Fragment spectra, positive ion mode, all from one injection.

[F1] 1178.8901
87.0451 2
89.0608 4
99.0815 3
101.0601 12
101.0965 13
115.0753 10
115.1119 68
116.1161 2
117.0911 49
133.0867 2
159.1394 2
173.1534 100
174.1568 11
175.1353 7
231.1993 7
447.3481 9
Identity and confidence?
Small ions: 117.0911 C6H13O2+, 115.1119 C7H15O+, 115.0753 C6H11O2+, 101.0965 C6H13O+, 101.0601 C5H9O2+. Formula: undetermined. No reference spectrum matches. It comes off at 6.6 min.

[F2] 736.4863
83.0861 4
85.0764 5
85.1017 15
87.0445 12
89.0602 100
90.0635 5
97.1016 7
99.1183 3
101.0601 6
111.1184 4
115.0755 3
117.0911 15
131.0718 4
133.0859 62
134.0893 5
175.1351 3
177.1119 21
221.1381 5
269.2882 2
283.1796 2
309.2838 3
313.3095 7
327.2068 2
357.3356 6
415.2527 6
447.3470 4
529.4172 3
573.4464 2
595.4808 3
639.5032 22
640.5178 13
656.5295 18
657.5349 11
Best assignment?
[M+NH4]+ of C34H70O13S; a weak lead is CCCCCCCCCCCCCCCCOCCOCCOCCOCCOCCOCCOCCOCCOCCOS(=O)(=O)O or something close to it. Confidence 0.55. It comes off at 6.6 min.
Possible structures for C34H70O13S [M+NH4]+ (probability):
CCCCCCCCCCCCCCCCOCCOCCOCCOCCOCCOCCOCCOCCOCCOS(=O)(=O)O (0.55)
something else (0.45)
Peak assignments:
m/z 639.5032 C34H71O10+ loss of H3NO3S
m/z 415.2527 C18H39O10+
m/z 357.3356 C22H45O3+
m/z 313.3095 C20H41O2+
m/z 221.1381 C10H21O5+
m/z 177.1119 C8H17O4+
m/z 117.0911 C6H13O2+
m/z 101.0601 C5H9O2+
m/z 97.1016 C7H13+
m/z 89.0602 C4H9O2+
m/z 87.0445 C4H7O2+
m/z 85.1017 C6H13+
m/z 83.0861 C6H11+

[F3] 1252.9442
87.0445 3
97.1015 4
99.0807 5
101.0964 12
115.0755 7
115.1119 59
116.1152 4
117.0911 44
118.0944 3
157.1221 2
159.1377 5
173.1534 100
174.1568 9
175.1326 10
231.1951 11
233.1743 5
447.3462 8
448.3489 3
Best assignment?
Small ions: 117.0911 C6H13O2+, 115.1119 C7H15O+, 115.0755 C6H11O2+, 101.0964 C6H13O+. Formula: undetermined. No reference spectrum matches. It comes off at 6.7 min.

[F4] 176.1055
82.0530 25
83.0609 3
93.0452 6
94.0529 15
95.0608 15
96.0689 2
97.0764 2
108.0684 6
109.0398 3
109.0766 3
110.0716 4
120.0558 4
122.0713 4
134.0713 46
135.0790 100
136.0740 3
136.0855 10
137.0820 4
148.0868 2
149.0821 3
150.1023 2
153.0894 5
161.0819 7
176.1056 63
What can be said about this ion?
Small ions: 134.0713 C7H8N3+. Formula: undetermined. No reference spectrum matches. It comes off at 6.8 min.

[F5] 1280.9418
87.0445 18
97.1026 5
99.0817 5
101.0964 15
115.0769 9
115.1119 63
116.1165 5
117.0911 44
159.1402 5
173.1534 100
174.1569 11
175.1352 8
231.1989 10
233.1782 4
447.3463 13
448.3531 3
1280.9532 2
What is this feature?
Small ions: 117.0911 C6H13O2+, 115.1119 C7H15O+, 101.0964 C6H13O+, 87.0445 C4H7O2+. Formula: undetermined. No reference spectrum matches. It comes off at 6.8 min.

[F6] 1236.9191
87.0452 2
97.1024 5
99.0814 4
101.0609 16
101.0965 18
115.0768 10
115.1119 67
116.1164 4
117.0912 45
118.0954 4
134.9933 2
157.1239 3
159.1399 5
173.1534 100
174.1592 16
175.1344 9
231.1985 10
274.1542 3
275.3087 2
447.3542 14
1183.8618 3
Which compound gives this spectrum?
Small ions: 117.0912 C6H13O2+, 115.1119 C7H15O+, 101.0965 C6H13O+. Formula: undetermined. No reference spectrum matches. It comes off at 6.8 min.

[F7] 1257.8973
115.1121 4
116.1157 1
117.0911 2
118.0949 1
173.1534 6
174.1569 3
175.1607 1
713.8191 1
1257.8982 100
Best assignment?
Small ions: 117.0911 C6H13O2+, 115.1121 C7H15O+. Formula: undetermined. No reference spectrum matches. It comes off at 6.8 min.

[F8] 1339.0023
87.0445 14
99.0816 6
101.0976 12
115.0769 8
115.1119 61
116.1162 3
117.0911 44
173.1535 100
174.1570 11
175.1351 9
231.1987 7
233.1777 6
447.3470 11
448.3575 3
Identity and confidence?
Small ions: 117.0911 C6H13O2+, 115.1119 C7H15O+, 87.0445 C4H7O2+. Formula: undetermined. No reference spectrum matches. It comes off at 7.0 min.

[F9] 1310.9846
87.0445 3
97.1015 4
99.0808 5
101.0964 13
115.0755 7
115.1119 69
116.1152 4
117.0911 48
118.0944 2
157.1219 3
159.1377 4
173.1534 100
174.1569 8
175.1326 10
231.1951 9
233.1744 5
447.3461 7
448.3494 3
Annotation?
Small ions: 117.0911 C6H13O2+, 115.1119 C7H15O+, 115.0755 C6H11O2+, 101.0964 C6H13O+. Formula: undetermined. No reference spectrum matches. It comes off at 7.0 min.

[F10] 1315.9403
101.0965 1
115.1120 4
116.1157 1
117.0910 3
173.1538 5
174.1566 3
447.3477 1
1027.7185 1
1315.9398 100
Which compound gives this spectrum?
Small ions: 173.1538 C10H21O2+, 117.0910 C6H13O2+, 115.1120 C7H15O+, 101.0965 C6H13O+. Formula: undetermined. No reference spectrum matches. It comes off at 7.0 min.

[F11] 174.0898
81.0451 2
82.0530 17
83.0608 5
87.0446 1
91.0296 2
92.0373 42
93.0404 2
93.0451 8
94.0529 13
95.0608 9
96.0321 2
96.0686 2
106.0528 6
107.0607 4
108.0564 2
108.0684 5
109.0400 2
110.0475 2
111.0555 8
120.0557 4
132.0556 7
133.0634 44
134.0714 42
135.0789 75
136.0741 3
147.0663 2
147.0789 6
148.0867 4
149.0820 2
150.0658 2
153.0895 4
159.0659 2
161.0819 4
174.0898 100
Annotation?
Small ions: 134.0714 C7H8N3+, 132.0556 C7H6N3+, 120.0557 C6H6N3+, 107.0607 C6H7N2+, 95.0608 C5H7N2+. Formula: undetermined. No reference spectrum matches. It comes off at 7.1 min.

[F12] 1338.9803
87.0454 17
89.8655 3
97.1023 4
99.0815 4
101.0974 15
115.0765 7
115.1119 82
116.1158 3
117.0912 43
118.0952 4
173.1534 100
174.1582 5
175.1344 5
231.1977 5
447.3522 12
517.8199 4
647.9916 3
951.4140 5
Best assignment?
Small ions: 117.0912 C6H13O2+, 115.1119 C7H15O+. Formula: undetermined. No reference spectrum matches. It comes off at 7.1 min.

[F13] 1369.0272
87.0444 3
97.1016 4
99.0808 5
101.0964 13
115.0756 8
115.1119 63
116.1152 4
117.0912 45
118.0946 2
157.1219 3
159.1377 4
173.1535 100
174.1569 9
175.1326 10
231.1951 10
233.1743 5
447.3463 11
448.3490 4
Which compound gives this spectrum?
Small ions: 117.0912 C6H13O2+, 115.1119 C7H15O+, 115.0756 C6H11O2+, 101.0964 C6H13O+, 99.0808 C6H11O+. Formula: undetermined. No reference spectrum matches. It comes off at 7.3 min.

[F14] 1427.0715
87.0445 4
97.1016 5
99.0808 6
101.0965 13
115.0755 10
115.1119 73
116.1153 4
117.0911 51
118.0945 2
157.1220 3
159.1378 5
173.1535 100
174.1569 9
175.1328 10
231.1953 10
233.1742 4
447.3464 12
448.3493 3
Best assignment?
Small ions: 117.0911 C6H13O2+, 115.1119 C7H15O+, 115.0755 C6H11O2+, 101.0965 C6H13O+, 99.0808 C6H11O+. Formula: undetermined. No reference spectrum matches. It comes off at 7.5 min.

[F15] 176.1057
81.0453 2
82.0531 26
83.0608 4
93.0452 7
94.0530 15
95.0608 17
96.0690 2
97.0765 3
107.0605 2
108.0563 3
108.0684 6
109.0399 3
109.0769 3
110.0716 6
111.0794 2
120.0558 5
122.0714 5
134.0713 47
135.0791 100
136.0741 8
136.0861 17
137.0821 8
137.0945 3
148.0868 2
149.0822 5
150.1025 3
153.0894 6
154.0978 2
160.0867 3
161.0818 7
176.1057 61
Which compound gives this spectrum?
Ion formula probably C11H14NO+. This spectrum alone may not be enough to confirm it. It comes off at 7.5 min.

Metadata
Source given for the study: environmental samples
Instrument: Q Exactive
Setting: roommates apartment
Extract: 50% ethanol swab
Material: surface swab
Study: MS Human Habitat Group 4
Repository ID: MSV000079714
